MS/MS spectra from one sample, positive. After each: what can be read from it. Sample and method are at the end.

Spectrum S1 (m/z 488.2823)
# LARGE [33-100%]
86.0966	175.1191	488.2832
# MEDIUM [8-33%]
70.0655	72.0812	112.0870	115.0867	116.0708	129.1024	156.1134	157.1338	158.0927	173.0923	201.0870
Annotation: Ion C20H38N7O7+, likely [M+H]+ of C20H37N7O7; structure open. This scan alone may not settle the call. It comes off at 0.4 min.
Annotated peaks: 70.0655 = C4H8N+; 72.0812 = C4H10N+; 86.0966 = C5H12N+; 112.0870 = C5H10N3+; 115.0867 = C5H11N2O+; 116.0708 = C5H10NO2+; 129.1024 = C6H13N2O+; 156.1134 = C7H14N3O+; 157.1338 = C8H17N2O+; 158.0927 = C6H12N3O2+; 173.0923 = C7H13N2O3+; 175.1191 = C6H15N4O2+; 201.0870 = C8H13N2O4+; 488.2832 = precursor

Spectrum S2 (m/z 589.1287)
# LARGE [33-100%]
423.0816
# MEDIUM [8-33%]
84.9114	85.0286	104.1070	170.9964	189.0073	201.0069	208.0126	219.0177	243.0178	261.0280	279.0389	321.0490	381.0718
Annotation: Low-mass fragments fit 104.1070 C5H14NO+, 85.0286 C4H5O2+. Often a marker: 104.1070 (choline); isomers are possible. It comes off at 0.3 min.

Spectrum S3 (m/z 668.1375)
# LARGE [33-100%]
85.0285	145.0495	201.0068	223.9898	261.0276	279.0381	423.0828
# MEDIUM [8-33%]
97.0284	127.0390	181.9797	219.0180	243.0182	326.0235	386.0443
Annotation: Low-mass fragments fit 127.0390 C6H7O3+, 97.0284 C5H5O2+, 85.0285 C4H5O2+. It comes off at 0.3 min.

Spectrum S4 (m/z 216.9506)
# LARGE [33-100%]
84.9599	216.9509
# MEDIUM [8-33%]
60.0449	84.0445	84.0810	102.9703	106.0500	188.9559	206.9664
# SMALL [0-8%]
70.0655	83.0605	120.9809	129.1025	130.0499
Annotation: Reads as inorganic or metal-containing ion. This scan alone may not settle the call. It comes off at 0.2 min.

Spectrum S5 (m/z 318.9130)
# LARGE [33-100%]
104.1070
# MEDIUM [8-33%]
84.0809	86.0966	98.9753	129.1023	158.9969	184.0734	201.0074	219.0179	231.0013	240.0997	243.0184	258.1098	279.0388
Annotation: Reads as inorganic or metal-containing ion. This scan alone may not settle the call. It comes off at 0.2 min.

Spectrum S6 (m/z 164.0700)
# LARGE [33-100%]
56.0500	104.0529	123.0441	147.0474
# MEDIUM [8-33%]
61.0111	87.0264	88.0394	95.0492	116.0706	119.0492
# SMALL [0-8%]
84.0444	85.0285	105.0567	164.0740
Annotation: Tentative composition C9H10NO2+. Another ion of the same compound would help confirm this. It comes off at 0.4 min.

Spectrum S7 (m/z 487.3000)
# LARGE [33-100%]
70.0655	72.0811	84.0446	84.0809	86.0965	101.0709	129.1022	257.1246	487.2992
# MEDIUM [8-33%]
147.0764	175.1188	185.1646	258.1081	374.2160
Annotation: Low-mass fragments fit 147.0764 C5H11N2O3+, 129.1022 C6H13N2O+, 101.0709 C4H9N2O+, 86.0965 C5H12N+, 84.0809 C5H10N+, 84.0446 C4H6NO+, 72.0811 C4H10N+, 70.0655 C4H8N+. Often a marker: 86.0965 (leucine or isoleucine immonium), 84.0809 (lysine or pipecolate immonium), 84.0446 (glutamate or glutamine fragment); isomers are possible. It comes off at 0.5 min.

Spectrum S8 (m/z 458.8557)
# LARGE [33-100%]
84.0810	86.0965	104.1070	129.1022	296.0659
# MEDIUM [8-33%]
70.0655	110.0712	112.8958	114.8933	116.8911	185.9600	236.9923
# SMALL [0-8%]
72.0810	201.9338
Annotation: Low-mass fragments fit 129.1022 C6H13N2O+, 110.0712 C5H8N3+, 104.1070 C5H14NO+, 86.0965 C5H12N+, 84.0810 C5H10N+, 72.0810 C4H10N+, 70.0655 C4H8N+. Often a marker: 104.1070 (choline), 86.0965 (leucine or isoleucine immonium), 84.0810 (lysine or pipecolate immonium); isomers are possible. It comes off at 0.2 min.

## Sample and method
Species: Mus musculus
Instrument: Q Exactive
Preparation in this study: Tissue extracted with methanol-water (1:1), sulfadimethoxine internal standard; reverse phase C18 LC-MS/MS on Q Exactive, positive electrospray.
Run details: method: reverse phase C18, positive ESI, Q Exactive; material: stomach; extract: methanol-water (1:1)
Title: ABX 3D Mouse Plates 1-16
Accession: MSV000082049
